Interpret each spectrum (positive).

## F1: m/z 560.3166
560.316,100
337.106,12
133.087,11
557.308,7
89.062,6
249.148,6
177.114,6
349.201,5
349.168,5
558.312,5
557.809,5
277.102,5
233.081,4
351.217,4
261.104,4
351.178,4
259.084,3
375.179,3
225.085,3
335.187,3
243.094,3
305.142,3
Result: Fragments with one fitting formula: 89.062 C4H9O2+. Possible markers: 89.062 (polyethylene glycol unit). Observed at 245 s.

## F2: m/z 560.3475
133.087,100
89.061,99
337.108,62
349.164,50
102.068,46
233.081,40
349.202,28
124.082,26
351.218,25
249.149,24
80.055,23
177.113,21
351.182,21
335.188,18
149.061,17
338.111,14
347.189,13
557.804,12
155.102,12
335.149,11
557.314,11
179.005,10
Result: Fragments with one fitting formula: 89.061 C4H9O2+. Possible markers: 89.061 (polyethylene glycol unit). Observed at 246 s.

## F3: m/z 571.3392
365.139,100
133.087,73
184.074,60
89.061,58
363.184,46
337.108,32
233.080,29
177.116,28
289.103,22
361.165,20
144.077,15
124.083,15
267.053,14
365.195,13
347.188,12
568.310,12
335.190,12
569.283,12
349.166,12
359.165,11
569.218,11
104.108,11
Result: Fragments with one fitting formula: 104.108 C5H14NO+, 89.061 C4H9O2+. Possible markers: 89.061 (polyethylene glycol unit). Observed at 247 s.

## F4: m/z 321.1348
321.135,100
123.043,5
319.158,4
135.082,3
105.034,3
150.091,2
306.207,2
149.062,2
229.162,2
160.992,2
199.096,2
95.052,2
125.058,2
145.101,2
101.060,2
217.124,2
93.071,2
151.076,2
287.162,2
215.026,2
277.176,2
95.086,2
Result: Losses from the precursor: C6H8O6 to 145.101. Fragments with one fitting formula: 93.071 C7H9+. Observed at 247 s.

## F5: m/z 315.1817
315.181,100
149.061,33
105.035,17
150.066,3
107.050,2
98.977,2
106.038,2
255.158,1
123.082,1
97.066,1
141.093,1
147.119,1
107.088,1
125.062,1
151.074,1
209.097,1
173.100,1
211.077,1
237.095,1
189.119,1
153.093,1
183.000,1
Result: Ranked ion formulas (unconfirmed): C17H23N4O2+, score 0.24. Observed at 249 s.

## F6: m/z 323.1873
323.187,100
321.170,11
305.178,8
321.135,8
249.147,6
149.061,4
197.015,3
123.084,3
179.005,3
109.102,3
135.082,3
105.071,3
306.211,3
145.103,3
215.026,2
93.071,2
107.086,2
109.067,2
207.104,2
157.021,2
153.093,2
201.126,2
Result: Losses from the precursor: H2O to 305.178. Fragments with one fitting formula: 109.067 C7H9O+. Observed at 250 s.

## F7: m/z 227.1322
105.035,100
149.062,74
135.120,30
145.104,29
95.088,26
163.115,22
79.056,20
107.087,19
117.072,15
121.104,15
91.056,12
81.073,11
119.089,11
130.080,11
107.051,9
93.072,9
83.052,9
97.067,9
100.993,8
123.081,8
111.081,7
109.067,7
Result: Losses from the precursor: C6H10O4 to 81.073. Fragments with one fitting formula: 109.067 C7H9O+, 107.087 C8H11+, 95.088 C7H11+, 93.072 C7H9+, 79.056 C6H7+. Observed at 253 s.

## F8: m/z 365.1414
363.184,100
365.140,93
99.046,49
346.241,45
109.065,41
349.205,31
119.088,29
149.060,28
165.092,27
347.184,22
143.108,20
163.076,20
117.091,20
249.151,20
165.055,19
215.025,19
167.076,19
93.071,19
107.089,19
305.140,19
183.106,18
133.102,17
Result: Fragments with one fitting formula: 93.071 C7H9+. Observed at 254 s.

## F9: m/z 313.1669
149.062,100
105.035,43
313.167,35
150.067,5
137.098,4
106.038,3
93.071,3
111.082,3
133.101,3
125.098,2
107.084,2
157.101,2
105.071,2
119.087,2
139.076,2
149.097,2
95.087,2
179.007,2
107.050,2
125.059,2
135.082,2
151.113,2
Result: Ranked ion formulas (unconfirmed): C17H21N4O2+, score 0.22. Observed at 254 s.

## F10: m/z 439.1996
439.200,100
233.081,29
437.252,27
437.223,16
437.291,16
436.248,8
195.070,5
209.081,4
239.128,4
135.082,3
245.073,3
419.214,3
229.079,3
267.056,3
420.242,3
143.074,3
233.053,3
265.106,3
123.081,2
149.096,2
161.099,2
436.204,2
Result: Not annotated. Observed at 264 s.

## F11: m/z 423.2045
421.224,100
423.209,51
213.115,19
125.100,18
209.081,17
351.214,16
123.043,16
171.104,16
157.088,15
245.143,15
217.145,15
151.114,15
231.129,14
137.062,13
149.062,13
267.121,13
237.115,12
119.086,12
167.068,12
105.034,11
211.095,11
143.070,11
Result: No annotation. Observed at 265 s.

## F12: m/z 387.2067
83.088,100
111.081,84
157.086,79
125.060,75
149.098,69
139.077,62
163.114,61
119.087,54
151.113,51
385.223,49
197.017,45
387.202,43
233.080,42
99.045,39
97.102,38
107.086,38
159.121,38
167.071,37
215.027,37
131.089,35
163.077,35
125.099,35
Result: Fragments with one fitting formula: 97.102 C7H13+, 83.088 C6H11+. Observed at 265 s.

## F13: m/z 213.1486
105.035,100 C7H5O+
149.061,44
106.038,15
77.040,9 C6H5+
150.064,7
95.051,6 C6H7O+
135.119,3
107.087,3
81.072,3
91.054,3
145.014,2
71.052,2
93.072,2
99.047,2
84.960,2
119.089,2
175.031,2
134.106,2
133.105,1
123.082,1
78.045,1
129.069,1
Result: Best ion formula, uncertain: C12H21O3+. This spectrum alone may not be enough to confirm it. Confidence 0.75. Observed at 266 s.

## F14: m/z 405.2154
213.114,100 C11H17O4+
227.129,61 C12H19O4+
157.088,52 C8H13O3+
125.097,40 C8H13O+
123.082,38 C8H11O+
231.124,35 C11H19O5+
245.142,32 C12H21O5+
83.088,31 C6H11+
111.082,26 C7H11O+
149.098,25 C10H13O+
125.060,21 C7H9O2+
175.098,20 C8H15O4+
387.210,19
217.106,18 C10H17O5+
403.175,17
95.087,17 C7H11+
139.077,17 C8H11O2+
151.076,16 C9H11O2+
217.144,16 C11H21O4+
143.071,16 C7H11O3+
131.087,15 C10H11+
171.102,15 C9H15O3+
Result: Best ion formula, uncertain: C19H33O9+. Observed at 266 s.

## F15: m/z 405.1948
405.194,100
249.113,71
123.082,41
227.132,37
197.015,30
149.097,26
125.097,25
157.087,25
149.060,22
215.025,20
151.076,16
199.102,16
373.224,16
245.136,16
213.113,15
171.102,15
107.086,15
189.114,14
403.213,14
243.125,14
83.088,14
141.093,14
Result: Fragments with one fitting formula: 83.088 C6H11+. Observed at 269 s.

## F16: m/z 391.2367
125.098,100 C8H13O+
83.087,65 C6H11+
245.141,64 C12H21O5+
171.103,58 C9H15O3+
111.081,56 C7H11O+
373.224,50 C19H33O7+ (H2O lost)
157.088,50 C8H13O3+
227.130,49 C12H19O4+
389.199,44
217.146,42 C11H21O4+
213.114,40 C11H17O4+
203.128,39 C10H19O4+
97.103,35 C7H13+
189.113,34 C9H17O4+
231.126,32 C11H19O5+
149.097,31 C10H13O+
107.087,23 C8H11+
153.092,21 C9H13O2+
262.118,20
93.071,18 C7H9+
179.004,17
139.077,15 C8H11O2+
Result: Best ion formula, uncertain: C19H35O8+. Observed at 271 s.

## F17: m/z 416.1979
149.061,100 C9H9O2+
105.035,16 C7H5O+
150.065,10
193.087,7 C11H13O3+
99.046,6 C5H7O2+
233.105,5
145.052,5 C6H9O4+
125.098,3
335.189,3
89.060,3
337.134,3
414.222,3
233.084,2
101.024,2
153.092,2
209.120,2
155.068,2
163.076,2
95.087,2
413.219,2
125.061,2
205.125,2
Result: Best ion formula, uncertain: C19H30NO9+. Confidence 0.67. Observed at 272 s.
Structure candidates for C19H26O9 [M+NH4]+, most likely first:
  O=C(O)CCC(=O)OCCOCCOCCOCCOC(=O)c1ccccc1 (in silico), p=17%
  other, p=83%

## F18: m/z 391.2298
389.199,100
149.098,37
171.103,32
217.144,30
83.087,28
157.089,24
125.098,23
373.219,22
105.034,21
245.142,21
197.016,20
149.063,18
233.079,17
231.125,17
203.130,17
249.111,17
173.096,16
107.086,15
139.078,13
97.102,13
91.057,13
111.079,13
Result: Best ion formula, uncertain: C19H35O8+. This scan alone may not settle the call. Observed at 273 s.

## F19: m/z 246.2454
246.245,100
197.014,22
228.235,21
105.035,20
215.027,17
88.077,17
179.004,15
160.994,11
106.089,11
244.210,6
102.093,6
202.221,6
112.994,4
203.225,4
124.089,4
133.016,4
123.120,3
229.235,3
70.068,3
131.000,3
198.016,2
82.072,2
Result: Composition C14H32NO2+; not identified further. This scan alone may not settle the call. Observed at 275 s.

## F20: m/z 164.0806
105.035,100 C7H5O+ (CH5N3 lost)
77.040,24 C6H5+ (C2H5N3O lost)
95.051,10 C6H7O+ (C2H3N3 lost)
106.039,8
81.035,2
78.044,2
Result: Best ion formula, uncertain: C8H10N3O+. Confidence 0.51. Observed at 275 s.
Structure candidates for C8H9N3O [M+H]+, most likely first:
  N-(diaminomethylidene)benzamide, NC(N)=NC(=O)c1ccccc1, p=24%
  other, p=76%

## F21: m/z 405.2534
125.098,100 C8H13O+
171.103,69 C9H15O3+
245.141,63 C12H21O5+
217.146,59 C11H21O4+
227.130,55 C12H19O4+
97.103,48 C7H13+
387.242,43 C20H35O7+ (H2O lost)
189.114,40 C9H17O4+
107.087,20 C8H11+
153.093,19 C9H13O2+
369.230,16 C20H33O6+ (2 H2O lost)
83.087,11 C6H11+
143.107,11 C8H15O2+
388.245,9
246.145,9
228.135,8
135.082,8 C9H11O+
126.100,8
218.149,7
172.107,6
79.056,5 C6H7+
98.106,5
Result: Best ion formula, uncertain: C20H37O8+. Observed at 285 s.

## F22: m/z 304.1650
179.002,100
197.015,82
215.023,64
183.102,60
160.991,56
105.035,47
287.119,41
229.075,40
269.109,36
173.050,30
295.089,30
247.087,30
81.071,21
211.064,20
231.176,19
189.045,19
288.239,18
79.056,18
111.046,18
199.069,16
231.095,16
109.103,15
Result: Fragments with one fitting formula: 111.046 C6H7O2+, 109.103 C8H13+, 81.071 C6H9+, 79.056 C6H7+. Observed at 286 s.

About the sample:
Instrument: maXis
Run details: material: swab; dose: high
Title: International Space Station Swab Testing - Maxis
Keywords: International Space Station, ISS, Swabs, Test
